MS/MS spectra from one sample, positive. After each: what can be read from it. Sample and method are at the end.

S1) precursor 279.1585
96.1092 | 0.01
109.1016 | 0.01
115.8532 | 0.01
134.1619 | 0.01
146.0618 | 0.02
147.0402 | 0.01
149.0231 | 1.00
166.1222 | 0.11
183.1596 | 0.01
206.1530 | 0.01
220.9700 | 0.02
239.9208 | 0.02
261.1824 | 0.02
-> Ion C16H23O4+, likely [M+H]+ of C16H22O4; structure open. RT = 3.4 min.
Assigned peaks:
  149.0231 C8H5O3+
Ranked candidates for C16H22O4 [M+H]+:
  Dibutyl phthalate, CCCCOC(=O)c1ccccc1C(=O)OCCCC (30%)
  Diisobutyl phthalate, CC(C)COC(=O)c1ccccc1C(=O)OCC(C)C (8%)
  MEHP, CCCCC(CC)COC(=O)c1ccccc1C(=O)O (5%)
  Octyl hydrogen phthalate, CCCCCCCCOC(=O)c1ccccc1C(=O)O (5%)
  other (52%)

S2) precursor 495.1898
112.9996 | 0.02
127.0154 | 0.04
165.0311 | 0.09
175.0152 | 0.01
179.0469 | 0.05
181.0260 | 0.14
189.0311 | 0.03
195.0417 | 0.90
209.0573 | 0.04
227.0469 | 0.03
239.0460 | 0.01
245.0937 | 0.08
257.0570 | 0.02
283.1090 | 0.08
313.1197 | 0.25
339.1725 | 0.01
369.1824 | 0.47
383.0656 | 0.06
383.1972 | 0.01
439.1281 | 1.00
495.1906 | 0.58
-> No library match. Formula candidates: C21H37O9P2+ (score 0.59, explains 100%). The first would be C21H36O9P2 as [M+H]+. Assuming C21H37O9P2+: fragment formulas: 439.1281 C17H29O9P2+, 383.0656 C13H21O9P2+, 369.1824 C19H30O5P+, 313.1197 C15H22O5P+, 283.1090 C14H20O4P+, 245.0937 C11H18O4P+, 195.0417 C6H12O5P+, 181.0260 C5H10O5P+, 179.0469 C6H12O4P+, 165.0311 C5H10O4P+, 127.0154 C2H8O4P+. Neutral losses: C4H8 to 439.1281. RT = 3.4 min

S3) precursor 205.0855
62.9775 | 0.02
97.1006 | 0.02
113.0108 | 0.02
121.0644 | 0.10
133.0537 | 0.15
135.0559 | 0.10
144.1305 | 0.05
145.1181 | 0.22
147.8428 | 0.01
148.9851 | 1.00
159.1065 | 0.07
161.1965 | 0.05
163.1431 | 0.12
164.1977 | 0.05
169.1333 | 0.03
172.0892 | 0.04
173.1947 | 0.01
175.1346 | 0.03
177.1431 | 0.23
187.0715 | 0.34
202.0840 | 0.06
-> Ion formula probably C12H13O3+. This scan alone may not settle the call. Some main peaks are unassigned, so the spectrum may be mixed. RT = 3.4 min

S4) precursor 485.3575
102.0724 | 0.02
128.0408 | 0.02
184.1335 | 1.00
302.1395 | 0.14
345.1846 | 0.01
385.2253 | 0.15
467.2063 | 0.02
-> Ion C26H49N2O6+, likely [M+H]+ of C26H48N2O6; structure open. This scan alone may not settle the call. RT = 3.5 min.
Assigned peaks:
  184.1335 C10H18NO2+
Ranked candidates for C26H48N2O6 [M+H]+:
  CC1(C)CC(OC(=O)CCC(=O)OC2CC(C)(C)N(CCO)C(C)(C)C2)CC(C)(C)N1CCO (18%)
  CC1(C)CC(O)CC(C)(C)N1CCOC(=O)CCC(=O)OCCN1C(C)(C)CC(O)CC1(C)C (in silico) (7%)
  CCON1C(C)(C)CC(OC(=O)CCC(=O)OC2CC(C)(C)N(OCC)C(C)(C)C2)CC1(C)C (5%)
  CC(O)N1C(C)(C)CC(OC(=O)CCC(=O)OC2CC(C)(C)N(C(C)O)C(C)(C)C2)CC1(C)C (4%)
  other (66%)

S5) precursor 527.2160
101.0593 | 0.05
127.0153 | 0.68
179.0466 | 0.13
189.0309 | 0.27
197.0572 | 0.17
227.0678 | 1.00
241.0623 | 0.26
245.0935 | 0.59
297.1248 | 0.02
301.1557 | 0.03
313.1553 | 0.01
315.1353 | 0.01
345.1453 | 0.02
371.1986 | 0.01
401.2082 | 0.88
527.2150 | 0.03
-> Ion C22H41O10P2+, likely [M+H]+ of C22H40O10P2; structure open. RT = 3.5 min.
Assigned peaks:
  527.2150 precursor
  401.2082 C20H34O6P+
  245.0935 C11H18O4P+
  241.0623 C11H14O4P+
  227.0678 C7H16O6P+
  197.0572 C6H14O5P+
  189.0309 C7H10O4P+
  179.0466 C6H12O4P+
  127.0153 C2H8O4P+
  101.0593 C5H9O2+
Ranked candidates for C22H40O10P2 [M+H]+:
  COP(=O)(OC)OCC(CO)(CO)COP(=O)(OC)Oc1ccc(C(C)(C)C)cc1C(C)(C)C (in silico) (14%)
  other (86%)

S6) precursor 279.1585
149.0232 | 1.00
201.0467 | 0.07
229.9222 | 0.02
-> Ion C16H23O4+, likely [M+H]+ of C16H22O4; structure open. RT = 3.5 min.
Assigned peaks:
  149.0232 C8H5O3+
Ranked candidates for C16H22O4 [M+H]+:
  Dibutyl phthalate, CCCCOC(=O)c1ccccc1C(=O)OCCCC (30%)
  Diisobutyl phthalate, CC(C)COC(=O)c1ccccc1C(=O)OCC(C)C (8%)
  MEHP, CCCCC(CC)COC(=O)c1ccccc1C(=O)O (5%)
  Octyl hydrogen phthalate, CCCCCCCCOC(=O)c1ccccc1C(=O)O (5%)
  other (52%)

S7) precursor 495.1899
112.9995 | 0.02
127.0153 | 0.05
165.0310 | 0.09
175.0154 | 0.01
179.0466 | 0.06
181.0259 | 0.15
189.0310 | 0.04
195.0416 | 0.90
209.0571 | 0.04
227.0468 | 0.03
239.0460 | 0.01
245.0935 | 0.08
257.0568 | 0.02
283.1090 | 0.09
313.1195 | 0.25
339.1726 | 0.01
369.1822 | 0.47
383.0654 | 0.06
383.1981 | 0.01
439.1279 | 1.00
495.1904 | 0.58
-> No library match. Formula candidates: C21H37O9P2+ (score 0.59, explains 100%). The first would be C21H36O9P2 as [M+H]+. Assuming C21H37O9P2+: assigned ions: 439.1279 C17H29O9P2+, 383.0654 C13H21O9P2+, 369.1822 C19H30O5P+, 313.1195 C15H22O5P+, 283.1090 C14H20O4P+, 245.0935 C11H18O4P+, 195.0416 C6H12O5P+, 181.0259 C5H10O5P+, 179.0466 C6H12O4P+, 165.0310 C5H10O4P+, 127.0153 C2H8O4P+. Neutral losses: C4H8 to 439.1279. RT = 3.6 min

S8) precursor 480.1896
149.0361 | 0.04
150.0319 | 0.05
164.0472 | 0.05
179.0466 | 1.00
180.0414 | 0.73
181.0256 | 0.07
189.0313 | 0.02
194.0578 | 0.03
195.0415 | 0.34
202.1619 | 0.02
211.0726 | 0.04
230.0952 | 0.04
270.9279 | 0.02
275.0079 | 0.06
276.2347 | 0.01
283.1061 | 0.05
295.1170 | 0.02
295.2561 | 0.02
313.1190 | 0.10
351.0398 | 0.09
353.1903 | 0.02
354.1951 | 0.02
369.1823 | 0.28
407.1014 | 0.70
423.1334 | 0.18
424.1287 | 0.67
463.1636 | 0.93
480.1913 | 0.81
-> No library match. Formula: undetermined. Neutral losses: NH3 to 463.1636, C4H8 to 424.1287. RT = 3.7 min

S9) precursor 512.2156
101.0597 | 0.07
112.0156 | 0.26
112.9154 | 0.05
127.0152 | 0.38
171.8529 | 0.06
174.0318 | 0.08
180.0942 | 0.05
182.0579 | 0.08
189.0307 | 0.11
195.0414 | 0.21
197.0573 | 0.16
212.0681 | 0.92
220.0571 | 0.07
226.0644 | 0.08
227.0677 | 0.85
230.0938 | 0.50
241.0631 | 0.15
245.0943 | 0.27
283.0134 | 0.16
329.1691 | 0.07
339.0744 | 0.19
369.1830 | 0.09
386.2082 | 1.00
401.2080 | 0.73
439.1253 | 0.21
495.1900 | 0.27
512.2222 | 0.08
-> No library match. Formula candidates: C21H40NO9P2+ (score 0.83, explains 93%); C23H40KNO7P+ (score 0.11, explains 96%). Assuming C21H40NO9P2+: fragment formulas: 495.1900 C21H37O9P2+, 401.2080 C20H34O6P+, 386.2082 C19H33NO5P+, 369.1830 C19H30O5P+, 339.0744 C12H21O7P2+, 283.0134 C8H13O7P2+, 245.0943 C11H18O4P+, 230.0938 C10H17NO3P+, 227.0677 C7H16O6P+, 212.0681 C6H15NO5P+, 197.0573 C6H14O5P+, 195.0414 C6H12O5P+, 189.0307 C7H10O4P+, 182.0579 C5H13NO4P+, 174.0318 C6H9NO3P+, 127.0152 C2H8O4P+, 112.0156 CH7NO3P+, 101.0597 C5H9O2+. Neutral losses: NH3 to 495.1900. RT = 3.7 min

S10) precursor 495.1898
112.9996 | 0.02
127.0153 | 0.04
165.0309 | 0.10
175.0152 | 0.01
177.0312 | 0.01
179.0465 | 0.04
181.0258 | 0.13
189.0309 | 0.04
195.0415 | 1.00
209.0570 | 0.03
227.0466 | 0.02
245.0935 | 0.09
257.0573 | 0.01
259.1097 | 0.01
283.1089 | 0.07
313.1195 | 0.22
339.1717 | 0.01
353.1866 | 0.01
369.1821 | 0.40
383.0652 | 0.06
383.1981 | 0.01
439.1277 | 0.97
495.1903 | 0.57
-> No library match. Formula candidates: C21H37O9P2+ (score 0.77, explains 100%). The first would be C21H36O9P2 as [M+H]+. Assuming C21H37O9P2+: fragments: 439.1277 C17H29O9P2+, 383.0652 C13H21O9P2+, 369.1821 C19H30O5P+, 313.1195 C15H22O5P+, 283.1089 C14H20O4P+, 245.0935 C11H18O4P+, 195.0415 C6H12O5P+, 189.0309 C7H10O4P+, 181.0258 C5H10O5P+, 179.0465 C6H12O4P+, 165.0309 C5H10O4P+, 127.0153 C2H8O4P+. Neutral losses: C4H8 to 439.1277. RT = 3.8 min

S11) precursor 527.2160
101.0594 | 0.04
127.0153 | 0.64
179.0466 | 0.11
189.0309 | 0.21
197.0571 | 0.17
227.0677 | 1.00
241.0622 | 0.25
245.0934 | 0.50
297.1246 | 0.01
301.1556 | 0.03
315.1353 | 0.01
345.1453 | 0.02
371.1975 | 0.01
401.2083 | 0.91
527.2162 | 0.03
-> Ion C22H41O10P2+, likely [M+H]+ of C22H40O10P2; structure open. RT = 3.8 min.
Assigned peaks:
  527.2162 precursor
  401.2083 C20H34O6P+
  245.0934 C11H18O4P+
  241.0622 C11H14O4P+
  227.0677 C7H16O6P+
  197.0571 C6H14O5P+
  189.0309 C7H10O4P+
  179.0466 C6H12O4P+
  127.0153 C2H8O4P+
  101.0594 C5H9O2+
Ranked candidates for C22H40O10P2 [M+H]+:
  COP(=O)(OC)OCC(CO)(CO)COP(=O)(OC)Oc1ccc(C(C)(C)C)cc1C(C)(C)C (in silico) (14%)
  other (86%)

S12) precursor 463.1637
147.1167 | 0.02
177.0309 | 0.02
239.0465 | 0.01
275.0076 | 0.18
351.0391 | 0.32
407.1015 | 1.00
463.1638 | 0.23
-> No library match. Formula candidates: C20H33O8P2+ (score 0.18, explains 100%). Neutral losses: C4H8 to 407.1015. RT = 3.8 min

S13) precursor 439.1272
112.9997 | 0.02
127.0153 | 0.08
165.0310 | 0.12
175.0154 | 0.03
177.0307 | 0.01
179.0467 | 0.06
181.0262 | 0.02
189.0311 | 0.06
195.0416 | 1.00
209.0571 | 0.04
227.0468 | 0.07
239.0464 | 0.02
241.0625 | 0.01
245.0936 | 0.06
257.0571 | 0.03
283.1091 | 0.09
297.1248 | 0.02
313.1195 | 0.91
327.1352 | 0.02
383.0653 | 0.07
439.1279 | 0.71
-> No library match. Formula candidates: C17H29O9P2+ (score 0.29, explains 100%); C22H25NaO6P+ (score 0.08, explains 100%). RT = 3.9 min

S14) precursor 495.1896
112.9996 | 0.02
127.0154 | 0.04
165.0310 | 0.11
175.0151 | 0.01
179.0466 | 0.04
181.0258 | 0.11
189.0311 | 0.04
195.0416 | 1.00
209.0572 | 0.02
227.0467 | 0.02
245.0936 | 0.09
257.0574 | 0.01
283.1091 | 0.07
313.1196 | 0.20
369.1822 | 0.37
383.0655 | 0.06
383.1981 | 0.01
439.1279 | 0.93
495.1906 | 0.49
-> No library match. Formula candidates: C21H37O9P2+ (score 0.85, explains 100%). The first would be C21H36O9P2 as [M+H]+. Assuming C21H37O9P2+: peaks explained: 439.1279 C17H29O9P2+, 383.0655 C13H21O9P2+, 369.1822 C19H30O5P+, 313.1196 C15H22O5P+, 283.1091 C14H20O4P+, 245.0936 C11H18O4P+, 195.0416 C6H12O5P+, 189.0311 C7H10O4P+, 181.0258 C5H10O5P+, 179.0466 C6H12O4P+, 165.0310 C5H10O4P+. Neutral losses: C4H8 to 439.1279. RT = 4.0 min

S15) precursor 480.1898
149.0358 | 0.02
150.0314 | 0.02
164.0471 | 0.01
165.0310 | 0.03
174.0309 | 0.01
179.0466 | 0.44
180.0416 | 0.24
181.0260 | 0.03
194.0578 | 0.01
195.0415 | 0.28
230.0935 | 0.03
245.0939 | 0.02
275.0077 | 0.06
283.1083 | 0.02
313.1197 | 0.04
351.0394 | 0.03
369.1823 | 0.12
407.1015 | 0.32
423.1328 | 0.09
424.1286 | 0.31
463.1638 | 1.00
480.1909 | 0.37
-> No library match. Formula candidates: C20H36NO8P2+ (score 0.32, explains 100%). Neutral losses: NH3 to 463.1638, C4H8 to 424.1286. RT = 4.1 min

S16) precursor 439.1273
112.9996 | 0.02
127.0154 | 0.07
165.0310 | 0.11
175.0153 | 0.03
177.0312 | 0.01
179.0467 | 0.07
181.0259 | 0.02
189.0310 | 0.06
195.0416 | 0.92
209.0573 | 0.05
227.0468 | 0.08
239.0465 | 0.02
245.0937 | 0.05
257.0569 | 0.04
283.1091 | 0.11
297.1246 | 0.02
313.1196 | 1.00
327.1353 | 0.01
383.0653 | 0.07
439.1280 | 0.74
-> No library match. Formula candidates: C17H29O9P2+ (score 0.25, explains 100%). RT = 4.1 min

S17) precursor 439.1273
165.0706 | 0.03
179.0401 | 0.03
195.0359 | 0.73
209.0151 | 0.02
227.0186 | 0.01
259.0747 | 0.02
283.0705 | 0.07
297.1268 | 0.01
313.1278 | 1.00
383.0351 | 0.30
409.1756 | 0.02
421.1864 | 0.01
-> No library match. Formula candidates: C18H23N4O7S+ (score 0.27, explains 74%). RT = 4.1 min

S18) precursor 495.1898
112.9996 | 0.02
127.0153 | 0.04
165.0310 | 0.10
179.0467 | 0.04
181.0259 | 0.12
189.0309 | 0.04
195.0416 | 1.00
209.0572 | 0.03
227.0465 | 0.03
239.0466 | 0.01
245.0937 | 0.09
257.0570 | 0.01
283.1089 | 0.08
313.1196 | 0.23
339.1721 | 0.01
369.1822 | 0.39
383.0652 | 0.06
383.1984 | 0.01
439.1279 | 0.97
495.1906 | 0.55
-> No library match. Formula candidates: C21H37O9P2+ (score 0.79, explains 100%). The first would be C21H36O9P2 as [M+H]+. Assuming C21H37O9P2+: main product ions: 439.1279 C17H29O9P2+, 383.0652 C13H21O9P2+, 369.1822 C19H30O5P+, 313.1196 C15H22O5P+, 283.1089 C14H20O4P+, 245.0937 C11H18O4P+, 195.0416 C6H12O5P+, 181.0259 C5H10O5P+, 179.0467 C6H12O4P+, 165.0310 C5H10O4P+. Neutral losses: C4H8 to 439.1279. RT = 4.2 min

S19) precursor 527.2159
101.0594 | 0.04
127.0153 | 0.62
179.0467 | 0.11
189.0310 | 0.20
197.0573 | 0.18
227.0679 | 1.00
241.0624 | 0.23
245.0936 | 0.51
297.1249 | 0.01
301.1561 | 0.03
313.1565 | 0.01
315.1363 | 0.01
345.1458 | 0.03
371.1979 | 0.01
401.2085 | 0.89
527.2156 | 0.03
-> Ion C22H41O10P2+, likely [M+H]+ of C22H40O10P2; structure open. RT = 4.2 min.
Assigned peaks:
  527.2156 precursor
  401.2085 C20H34O6P+
  245.0936 C11H18O4P+
  241.0624 C11H14O4P+
  227.0679 C7H16O6P+
  197.0573 C6H14O5P+
  189.0310 C7H10O4P+
  179.0467 C6H12O4P+
  127.0153 C2H8O4P+
  101.0594 C5H9O2+
Ranked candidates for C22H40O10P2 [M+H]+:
  COP(=O)(OC)OCC(CO)(CO)COP(=O)(OC)Oc1ccc(C(C)(C)C)cc1C(C)(C)C (in silico) (14%)
  other (86%)

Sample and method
MS platform: LTQ Velos ETD
Study design: Cerebrospinal fluid from patients with undiagnosed diseases, their relatives and a reference population of people with no known metabolic disease was analysed by lipidomics and metabolomics. Each patient is compared against the reference population to find outlying metabolites and lipids.
Method: LC-MS/MS lipidomics, positive mode
Run type: pooled QC
Title: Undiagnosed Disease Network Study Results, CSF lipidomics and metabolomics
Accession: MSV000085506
